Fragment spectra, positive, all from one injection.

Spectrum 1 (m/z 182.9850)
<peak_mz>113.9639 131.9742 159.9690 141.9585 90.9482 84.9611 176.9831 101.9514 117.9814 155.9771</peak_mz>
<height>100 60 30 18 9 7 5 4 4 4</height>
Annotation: Reads as inorganic or metal-containing ion. Observed at 2.9 min.

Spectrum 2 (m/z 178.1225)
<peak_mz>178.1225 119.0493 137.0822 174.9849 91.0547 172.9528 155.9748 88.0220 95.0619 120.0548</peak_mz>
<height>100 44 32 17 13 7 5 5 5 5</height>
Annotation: The ion is C11H16NO+. A better scan would help confirm this. Observed at 2.9 min.

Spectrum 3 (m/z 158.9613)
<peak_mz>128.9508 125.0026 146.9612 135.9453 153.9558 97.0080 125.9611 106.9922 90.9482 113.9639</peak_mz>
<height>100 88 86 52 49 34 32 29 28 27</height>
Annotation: Reads as inorganic or metal-containing ion. Observed at 2.9 min.

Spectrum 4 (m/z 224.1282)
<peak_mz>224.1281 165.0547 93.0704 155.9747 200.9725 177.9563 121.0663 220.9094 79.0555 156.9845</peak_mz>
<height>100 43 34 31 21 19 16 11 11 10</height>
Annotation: Best ion formula, uncertain: C12H18NO3+. Observed at 2.9 min.

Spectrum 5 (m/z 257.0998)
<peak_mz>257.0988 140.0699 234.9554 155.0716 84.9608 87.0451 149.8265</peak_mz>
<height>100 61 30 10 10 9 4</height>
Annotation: Low-mass fragments fit 87.0451 C4H7O2+. Formula: undetermined. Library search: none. Observed at 2.9 min.

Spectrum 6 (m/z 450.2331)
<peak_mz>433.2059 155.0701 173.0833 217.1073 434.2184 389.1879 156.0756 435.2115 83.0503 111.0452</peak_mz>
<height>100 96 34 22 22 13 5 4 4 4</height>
<ion>"" "C8H11O3+" "C11H11NO+•" "C10H17O5+" "C20H34O10+•" "" "" "" "C5H7O+" ""</ion>
Annotation: The ion is C20H36NO10+. Observed at 2.9 min.

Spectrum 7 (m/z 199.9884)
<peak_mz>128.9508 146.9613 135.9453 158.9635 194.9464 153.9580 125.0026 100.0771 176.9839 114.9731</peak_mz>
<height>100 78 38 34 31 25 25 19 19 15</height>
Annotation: Reads as inorganic or metal-containing ion. Observed at 2.9 min.

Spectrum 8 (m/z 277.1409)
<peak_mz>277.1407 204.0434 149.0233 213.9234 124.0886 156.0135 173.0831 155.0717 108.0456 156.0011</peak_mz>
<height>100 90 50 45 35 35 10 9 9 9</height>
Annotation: Formula: undetermined. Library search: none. Observed at 2.9 min.

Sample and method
Instrument: Q Exactive
Preparation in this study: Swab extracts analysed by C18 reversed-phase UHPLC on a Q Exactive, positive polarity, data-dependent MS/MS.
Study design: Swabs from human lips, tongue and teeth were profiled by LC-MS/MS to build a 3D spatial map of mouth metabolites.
Run type: standard
Method: C18 RP-UHPLC, Q Exactive, positive mode
Data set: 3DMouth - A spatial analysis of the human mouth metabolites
Keywords: Human, Swab, Mouth, Teeth
